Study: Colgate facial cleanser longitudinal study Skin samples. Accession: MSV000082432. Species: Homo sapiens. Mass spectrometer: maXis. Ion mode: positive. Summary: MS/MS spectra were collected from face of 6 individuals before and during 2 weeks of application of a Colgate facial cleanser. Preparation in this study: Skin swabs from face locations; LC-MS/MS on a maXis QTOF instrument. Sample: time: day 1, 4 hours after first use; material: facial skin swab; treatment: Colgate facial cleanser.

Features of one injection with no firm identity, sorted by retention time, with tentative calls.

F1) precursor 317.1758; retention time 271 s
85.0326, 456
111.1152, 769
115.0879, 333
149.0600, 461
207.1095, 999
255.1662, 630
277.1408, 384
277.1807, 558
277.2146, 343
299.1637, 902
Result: Best ion formula, uncertain: C19H25O4+. This scan alone may not settle the call. Much of the strong signal is not assigned to this ion.

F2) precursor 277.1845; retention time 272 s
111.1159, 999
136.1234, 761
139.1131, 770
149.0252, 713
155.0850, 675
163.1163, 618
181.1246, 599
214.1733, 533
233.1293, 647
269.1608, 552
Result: Best ion formula, uncertain: C14H29O3S+. This scan alone may not settle the call.

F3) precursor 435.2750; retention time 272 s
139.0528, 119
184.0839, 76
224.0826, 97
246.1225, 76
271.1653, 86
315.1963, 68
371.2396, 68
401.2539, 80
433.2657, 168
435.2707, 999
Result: Best ion formula, uncertain: C25H39O6+. This scan alone may not settle the call.

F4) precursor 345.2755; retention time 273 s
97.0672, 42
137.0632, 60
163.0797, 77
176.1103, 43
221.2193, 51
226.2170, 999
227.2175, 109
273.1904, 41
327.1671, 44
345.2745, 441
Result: Tentatively CCCCCCCCCCCC(=O)NCCN(CCO)CC(=O)O or a related isomer (C18H36N2O4, [M+H]+). This scan alone may not settle the call. (p = 0.62).
Peaks: 345.2745: C18H37N2O4+ precursor | 226.2170: C14H28NO+
Candidates for C18H36N2O4 [M+H]+, with the chance of each: CCCCCCCCCCCC(=O)NCCN(CCO)CC(=O)O 0.62 | something else 0.38

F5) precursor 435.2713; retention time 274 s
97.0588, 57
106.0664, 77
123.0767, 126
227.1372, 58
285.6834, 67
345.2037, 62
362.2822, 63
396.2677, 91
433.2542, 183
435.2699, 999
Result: Best ion formula, uncertain: C25H39O6+. This scan alone may not settle the call.

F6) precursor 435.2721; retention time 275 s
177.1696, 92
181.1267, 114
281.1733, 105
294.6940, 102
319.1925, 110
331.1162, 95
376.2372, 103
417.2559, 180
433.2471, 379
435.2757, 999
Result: Best ion formula, uncertain: C25H39O6+. This scan alone may not settle the call.

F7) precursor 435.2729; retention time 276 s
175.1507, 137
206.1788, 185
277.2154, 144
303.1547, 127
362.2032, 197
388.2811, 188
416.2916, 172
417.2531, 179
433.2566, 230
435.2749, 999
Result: Best ion formula, uncertain: C25H39O6+. This scan alone may not settle the call.

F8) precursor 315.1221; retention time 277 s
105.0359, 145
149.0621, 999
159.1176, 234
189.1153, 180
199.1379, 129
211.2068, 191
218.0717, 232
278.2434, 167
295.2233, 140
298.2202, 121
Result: Best ion formula, uncertain: C18H19O5+. Much of the strong signal is not assigned to this ion.

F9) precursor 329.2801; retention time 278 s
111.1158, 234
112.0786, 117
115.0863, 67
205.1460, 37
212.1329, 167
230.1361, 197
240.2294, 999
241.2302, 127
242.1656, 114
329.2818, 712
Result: Best ion formula, uncertain: C18H37N2O3+. This scan alone may not settle the call. Much of the strong signal is not assigned to this ion.

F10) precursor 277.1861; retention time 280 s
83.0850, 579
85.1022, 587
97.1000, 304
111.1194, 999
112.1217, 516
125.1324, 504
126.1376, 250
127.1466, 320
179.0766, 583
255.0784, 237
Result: Low-mass fragments fit 127.1466 C9H19+, 97.1000 C7H13+, 85.1022 C6H13+, 83.0850 C6H11+.

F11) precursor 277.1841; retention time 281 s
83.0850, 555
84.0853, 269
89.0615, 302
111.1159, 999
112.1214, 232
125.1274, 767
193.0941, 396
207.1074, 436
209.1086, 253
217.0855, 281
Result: Best ion formula, uncertain: C14H29O3S+. This scan alone may not settle the call. Much of the strong signal is not assigned to this ion.

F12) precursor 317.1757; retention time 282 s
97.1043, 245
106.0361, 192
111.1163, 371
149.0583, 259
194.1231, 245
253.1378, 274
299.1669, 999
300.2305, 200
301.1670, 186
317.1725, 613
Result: Best ion formula, uncertain: C19H25O4+. This scan alone may not settle the call.

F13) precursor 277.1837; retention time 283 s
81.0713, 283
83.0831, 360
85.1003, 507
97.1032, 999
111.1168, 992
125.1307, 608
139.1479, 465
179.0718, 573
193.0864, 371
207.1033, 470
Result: Best ion formula, uncertain: C14H29O3S+. This scan alone may not settle the call. Much of the strong signal is not assigned to this ion.

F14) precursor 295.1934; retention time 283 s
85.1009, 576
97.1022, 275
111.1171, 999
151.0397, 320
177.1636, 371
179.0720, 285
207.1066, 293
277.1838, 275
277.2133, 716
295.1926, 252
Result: Best ion formula, uncertain: C14H31O4S+. (p = 0.87).
Peaks: 295.1926: C14H31O4S+ precursor | 277.1838: C14H29O3S+ (loss of H2O) | 179.0720: C7H15O3S+ | 177.1636: C13H21+ | 111.1171: C8H15+ | 97.1022: C7H13+ | 85.1009: C6H13+
Candidates for C14H30O4S [M+H]+, with the chance of each: sodium-tetradecyl-sulfate, CCCCC(CC)CCC(CC(C)C)OS(=O)(=O)O 0.46 | 6-hydroxytetradecane-1-sulfonic acid, CCCCCCCCC(O)CCCCCS(=O)(=O)O 0.03 | 11-hydroxytetradecane-2-sulfonic acid, CCCC(O)CCCCCCCCC(C)S(=O)(=O)O 0.03 | something else 0.48

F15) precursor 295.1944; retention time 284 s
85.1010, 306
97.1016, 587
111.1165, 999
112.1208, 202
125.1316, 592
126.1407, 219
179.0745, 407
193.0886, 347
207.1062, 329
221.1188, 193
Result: Best ion formula, uncertain: C14H31O4S+. (p = 0.69).
Peaks: 221.1188: C10H21O3S+ (loss of C4H10O) | 207.1062: C9H19O3S+ (loss of C5H12O) | 193.0886: C8H17O3S+ | 179.0745: C7H15O3S+ | 125.1316: C9H17+ | 111.1165: C8H15+ | 97.1016: C7H13+ | 85.1010: C6H13+
Candidates for C14H30O4S [M+H]+, with the chance of each: sodium-tetradecyl-sulfate, CCCCC(CC)CCC(CC(C)C)OS(=O)(=O)O 0.46 | something else 0.54

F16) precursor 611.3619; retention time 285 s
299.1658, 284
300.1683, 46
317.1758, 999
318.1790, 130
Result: Best ion formula, uncertain: C28H60NaO8S2+. (p = 0.67)

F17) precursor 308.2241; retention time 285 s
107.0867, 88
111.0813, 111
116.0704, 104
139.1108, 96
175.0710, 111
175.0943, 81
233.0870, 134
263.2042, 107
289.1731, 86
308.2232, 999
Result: Best ion formula, uncertain: C18H30NO3+. This scan alone may not settle the call.

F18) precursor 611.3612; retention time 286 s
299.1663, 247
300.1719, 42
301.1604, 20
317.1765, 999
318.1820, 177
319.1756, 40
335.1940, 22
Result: Best ion formula, uncertain: C28H60NaO8S2+. (p = 0.67)

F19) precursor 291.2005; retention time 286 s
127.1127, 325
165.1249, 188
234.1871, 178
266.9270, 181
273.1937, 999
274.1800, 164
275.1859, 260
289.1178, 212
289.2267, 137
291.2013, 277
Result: Best ion formula, uncertain: C15H31O3S+. This scan alone may not settle the call.

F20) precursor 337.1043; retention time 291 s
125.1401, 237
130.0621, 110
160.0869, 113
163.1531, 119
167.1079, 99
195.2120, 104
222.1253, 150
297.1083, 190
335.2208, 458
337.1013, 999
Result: Best ion formula, uncertain: C18H18NaO5+. This ion alone may not settle the call.

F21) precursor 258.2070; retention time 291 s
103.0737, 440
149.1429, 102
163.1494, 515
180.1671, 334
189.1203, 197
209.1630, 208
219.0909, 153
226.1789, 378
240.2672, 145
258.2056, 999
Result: Best ion formula, uncertain: C14H28NO3+. This scan alone may not settle the call.

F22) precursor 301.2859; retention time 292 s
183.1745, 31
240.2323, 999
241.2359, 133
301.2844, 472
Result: [M+H]+ of C17H36N2O2; probably lauramidopropyl dimethylamine oxide, CCCCCCCCCCCC(=O)NCCC[N+](C)(C)[O-] or a near isomer. (p = 0.76).
Peaks: 301.2844: C17H37N2O2+ precursor | 240.2323: C15H30NO+ (loss of C2H7NO)
Candidates for C17H36N2O2 [M+H]+, with the chance of each: lauramidopropyl dimethylamine oxide, CCCCCCCCCCCC(=O)NCCC[N+](C)(C)[O-] 0.76 | something else 0.24

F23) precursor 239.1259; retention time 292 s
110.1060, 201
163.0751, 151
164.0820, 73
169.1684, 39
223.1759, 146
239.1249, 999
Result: Best ion formula, uncertain: C11H20NaO4+. This scan alone may not settle the call.

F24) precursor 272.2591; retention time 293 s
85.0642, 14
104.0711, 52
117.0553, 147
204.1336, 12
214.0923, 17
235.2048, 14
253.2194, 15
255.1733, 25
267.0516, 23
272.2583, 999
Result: C16H34NO2+; most likely C16H33NO2 as [M+H]+. No structure assigned.

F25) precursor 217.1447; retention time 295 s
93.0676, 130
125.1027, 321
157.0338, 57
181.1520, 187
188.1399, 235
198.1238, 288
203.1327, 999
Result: Best ion formula, uncertain: C11H21O4+. This scan alone may not settle the call. Much of the strong signal is not assigned to this ion.

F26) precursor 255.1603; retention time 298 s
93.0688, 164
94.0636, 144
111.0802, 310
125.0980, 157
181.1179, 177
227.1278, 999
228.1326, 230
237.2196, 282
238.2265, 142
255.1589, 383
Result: Best ion formula, uncertain: C14H23O4+. This scan alone may not settle the call.

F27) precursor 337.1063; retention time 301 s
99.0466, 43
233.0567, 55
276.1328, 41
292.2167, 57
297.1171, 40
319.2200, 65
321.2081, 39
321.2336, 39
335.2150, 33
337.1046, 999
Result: Best ion formula, uncertain: C18H18NaO5+. This ion alone may not settle the call.

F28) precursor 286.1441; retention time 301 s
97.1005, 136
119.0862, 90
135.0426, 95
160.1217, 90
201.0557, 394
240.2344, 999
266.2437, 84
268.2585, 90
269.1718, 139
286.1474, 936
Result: Low-mass fragments fit 119.0862 C9H11+, 97.1005 C7H13+.

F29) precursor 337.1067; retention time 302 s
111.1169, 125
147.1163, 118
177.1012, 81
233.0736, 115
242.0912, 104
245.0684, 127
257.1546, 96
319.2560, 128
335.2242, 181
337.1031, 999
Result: Best ion formula, uncertain: C18H18NaO5+. This ion alone may not settle the call.

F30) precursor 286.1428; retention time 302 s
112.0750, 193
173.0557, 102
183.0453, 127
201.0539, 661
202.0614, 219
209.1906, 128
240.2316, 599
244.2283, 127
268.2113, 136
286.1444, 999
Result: Tentatively Piperine, O=C(C=CC=Cc1ccc2c(c1)OCO2)N1CCCCC1 or a related isomer (C17H19NO3, [M+H]+).
